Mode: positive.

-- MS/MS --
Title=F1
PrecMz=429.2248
m=105.0719 i=21
m=119.0859 i=441 C9H11+
m=133.0663 i=44
m=133.1004 i=322 C10H13+
m=135.0816 i=17
m=147.0798 i=18 C10H11O+
m=149.0976 i=29
m=295.1492 i=15
m=313.1219 i=109 C22H17O2+
m=369.1851 i=132
m=383.3351 i=50
m=411.1785 i=18
m=412.3026 i=55
m=429.2256 i=999 C25H33O6+ precursor
Interpretation: Ion C25H33O6+, likely [M+H]+ of C25H32O6; structure open. Confidence 0.71. Observed at 0.8 min.
Chance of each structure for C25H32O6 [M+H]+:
- Cc1ccc(C2OC3COC(c4ccc(C(C)C)cc4)OC3C(C(O)CO)O2)cc1C, p=0.12
- Cc1ccc(C2OCC3OC(c4ccc(C(C)C)cc4)OC(C(O)CO)C3O2)cc1C, p=0.06
- something else, p=0.82

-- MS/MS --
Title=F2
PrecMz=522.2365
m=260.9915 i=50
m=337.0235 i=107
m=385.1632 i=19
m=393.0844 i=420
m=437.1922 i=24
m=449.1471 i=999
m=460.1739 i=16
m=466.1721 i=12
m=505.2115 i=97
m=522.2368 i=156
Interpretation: Tentative formulas, best first: C23H40NO10S+, score 0.48. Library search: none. Observed at 0.8 min.

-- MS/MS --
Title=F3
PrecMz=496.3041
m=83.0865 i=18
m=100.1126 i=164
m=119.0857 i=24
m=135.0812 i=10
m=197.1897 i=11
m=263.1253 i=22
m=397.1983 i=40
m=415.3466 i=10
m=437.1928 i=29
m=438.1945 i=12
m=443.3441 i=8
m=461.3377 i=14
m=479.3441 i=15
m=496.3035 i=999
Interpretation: Fragments with one fitting formula: 135.0812 C9H11O+, 119.0857 C9H11+, 100.1126 C6H14N+. No confident formula. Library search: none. Observed at 0.9 min.

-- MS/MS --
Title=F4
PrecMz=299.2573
m=69.0723 i=66
m=95.0876 i=82
m=109.1021 i=81 C8H13+
m=130.9389 i=319
m=145.1019 i=65 C11H13+
m=186.9999 i=338
m=235.2378 i=82
m=239.1311 i=194
m=243.0620 i=160
m=245.2234 i=93
m=263.2375 i=185 C18H31O+ loss of 2 H2O
m=281.2466 i=999 C18H33O2+ loss of H2O
m=282.1572 i=61
m=299.2568 i=226 C18H35O3+ precursor
Interpretation: Ion C18H35O3+, likely [M+H]+ of C18H34O3; structure open. A better scan would help confirm this. Confidence 0.77. Observed at 0.9 min.
Chance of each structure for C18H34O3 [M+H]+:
- 10-Oxooctadecanoic acid, CCCCCCCCC(=O)CCCCCCCCC(=O)O, p=0.12
- 12-Oxooctadecanoic acid, CCCCCCC(=O)CCCCCCCCCCC(=O)O, p=0.06
- 4-Oxooctadecanoic acid, CCCCCCCCCCCCCCC(=O)CCC(=O)O, p=0.03
- something else, p=0.79

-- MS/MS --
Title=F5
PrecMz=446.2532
m=107.0862 i=17
m=119.0858 i=289 C9H11+
m=129.0558 i=20
m=133.1013 i=209 C10H13+
m=135.0809 i=99 C9H11O+
m=147.0662 i=18
m=149.0961 i=107 C10H13O+
m=281.1367 i=41 C15H21O5+
m=295.1185 i=18
m=295.1534 i=58 C16H23O5+
m=411.2100 i=19
m=415.2090 i=43 C24H31O6+ loss of CH5N
m=429.2259 i=999 C25H33O6+ loss of NH3
m=446.2519 i=332 C25H36NO6+ precursor
Interpretation: Best ion formula, uncertain: C25H36NO6+. Another ion of the same compound would help confirm this. Confidence 0.65. Observed at 0.8 min.

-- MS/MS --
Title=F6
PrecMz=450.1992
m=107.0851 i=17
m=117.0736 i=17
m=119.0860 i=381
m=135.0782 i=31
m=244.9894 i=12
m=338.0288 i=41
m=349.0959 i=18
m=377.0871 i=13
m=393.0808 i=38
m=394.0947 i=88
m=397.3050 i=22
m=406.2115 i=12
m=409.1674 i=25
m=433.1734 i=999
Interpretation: Mass differences fit NH3 to 433.1734. Fragments with one fitting formula: 119.0860 C9H11+. Tentative formulas, best first: C23H29N3NaO5+, score 0.35; C25H28N3O5+, score 0.23. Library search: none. Observed at 0.9 min.

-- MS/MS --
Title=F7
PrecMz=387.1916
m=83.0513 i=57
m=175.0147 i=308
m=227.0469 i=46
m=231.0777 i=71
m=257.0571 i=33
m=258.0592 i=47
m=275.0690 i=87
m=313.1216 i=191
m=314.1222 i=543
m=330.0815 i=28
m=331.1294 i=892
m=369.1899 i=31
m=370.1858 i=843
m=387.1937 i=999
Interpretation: Best ion formula, uncertain: C21H27N2O5+. Another ion of the same compound would help confirm this. Observed at 0.8 min.

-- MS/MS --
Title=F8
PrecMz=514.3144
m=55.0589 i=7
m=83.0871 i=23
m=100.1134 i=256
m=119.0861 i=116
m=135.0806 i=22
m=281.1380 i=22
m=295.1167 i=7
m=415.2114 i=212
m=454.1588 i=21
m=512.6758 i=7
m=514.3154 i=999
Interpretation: Fragments with one fitting formula: 135.0806 C9H11O+, 119.0861 C9H11+. No confident formula. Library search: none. Observed at 0.7 min.

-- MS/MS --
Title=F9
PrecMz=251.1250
m=79.0559 i=17
m=91.0521 i=14
m=105.0705 i=92 C8H9+
m=119.0847 i=17
m=124.0889 i=14
m=133.0644 i=999 C9H9O+
m=149.0225 i=172
m=177.0556 i=49
m=177.1297 i=13
m=205.0767 i=33
m=233.1156 i=19
m=233.1587 i=19
m=233.1936 i=19
m=251.1259 i=267 C12H20NaO4+ precursor
Interpretation: Best ion formula, uncertain: C12H20NaO4+. This spectrum alone may not be enough to confirm it. Confidence 0.65. Observed at 0.9 min.

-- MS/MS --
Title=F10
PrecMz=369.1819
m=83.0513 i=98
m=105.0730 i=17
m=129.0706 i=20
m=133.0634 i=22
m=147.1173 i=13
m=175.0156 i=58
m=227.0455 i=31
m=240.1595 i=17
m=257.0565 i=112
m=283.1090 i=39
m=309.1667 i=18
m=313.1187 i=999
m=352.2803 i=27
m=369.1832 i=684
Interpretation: Mass differences fit C4H8 to 313.1187. Tentative formulas, best first: C19H30O5P+, score 0.64; C24H26NaO2+, score 0.09. The first would be C19H29O5P as [M+H]+. If C19H30O5P+: fragment formulas: 313.1187 C15H22O5P+, 257.0565 C11H14O5P+, 175.0156 C6H8O4P+. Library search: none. Observed at 0.8 min.

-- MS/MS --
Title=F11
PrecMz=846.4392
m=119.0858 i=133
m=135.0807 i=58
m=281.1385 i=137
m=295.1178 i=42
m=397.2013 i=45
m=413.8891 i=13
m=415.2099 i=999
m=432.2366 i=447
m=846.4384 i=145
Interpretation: Fragments with one fitting formula: 135.0807 C9H11O+, 119.0858 C9H11+. No confident formula. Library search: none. Observed at 0.7 min.

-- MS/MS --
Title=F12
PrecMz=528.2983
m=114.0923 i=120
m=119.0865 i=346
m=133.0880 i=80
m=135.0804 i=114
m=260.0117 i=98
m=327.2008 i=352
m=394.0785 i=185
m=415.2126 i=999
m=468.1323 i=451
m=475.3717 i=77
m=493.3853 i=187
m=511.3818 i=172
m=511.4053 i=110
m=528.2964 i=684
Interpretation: Best ion formula, uncertain: C27H46NO7S+. This spectrum alone may not be enough to confirm it. Observed at 0.7 min.

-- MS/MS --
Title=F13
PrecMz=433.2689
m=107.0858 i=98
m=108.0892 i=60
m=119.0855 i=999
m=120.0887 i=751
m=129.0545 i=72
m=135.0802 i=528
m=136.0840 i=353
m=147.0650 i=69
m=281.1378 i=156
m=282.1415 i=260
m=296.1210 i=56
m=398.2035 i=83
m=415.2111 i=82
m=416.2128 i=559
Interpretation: Fragments with one fitting formula: 119.0855 C9H11+, 107.0858 C8H11+. No confident formula. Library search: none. Observed at 0.6 min.

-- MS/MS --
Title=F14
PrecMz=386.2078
m=83.0502 i=69
m=129.0692 i=10
m=133.0648 i=19
m=145.1014 i=17
m=157.1018 i=12
m=175.0152 i=45 C6H8O4P+
m=183.1173 i=16
m=201.1264 i=22
m=227.0446 i=26
m=257.0570 i=95 C11H14O5P+
m=313.1203 i=957 C15H22O5P+ loss of C4H11N
m=351.1962 i=18
m=369.1830 i=999 C19H30O5P+ loss of NH3
m=386.2077 i=228 C19H33NO5P+ precursor
Interpretation: Best ion formula, uncertain: C19H33NO5P+. Confidence 0.57. Observed at 0.8 min.

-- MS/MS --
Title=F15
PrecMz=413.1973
m=81.0352 i=43
m=105.0702 i=84 C8H9+
m=111.0456 i=42
m=115.0756 i=40
m=119.0884 i=70
m=129.0534 i=64
m=133.0643 i=999 C9H9O+
m=135.0800 i=42 C9H11O+
m=151.0737 i=34
m=263.1280 i=327 C15H19O4+
m=279.1220 i=747 C15H19O5+
m=395.1647 i=53
m=395.1954 i=45
m=413.1981 i=915 C24H29O6+ precursor
Interpretation: Ion C24H29O6+, likely [M+H]+ of C24H28O6; structure open. Confidence 0.88. Observed at 0.8 min.

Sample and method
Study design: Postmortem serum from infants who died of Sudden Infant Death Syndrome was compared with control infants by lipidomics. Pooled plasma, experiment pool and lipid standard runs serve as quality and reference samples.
Method: positive mode
Run type: pooled QC
Dataset: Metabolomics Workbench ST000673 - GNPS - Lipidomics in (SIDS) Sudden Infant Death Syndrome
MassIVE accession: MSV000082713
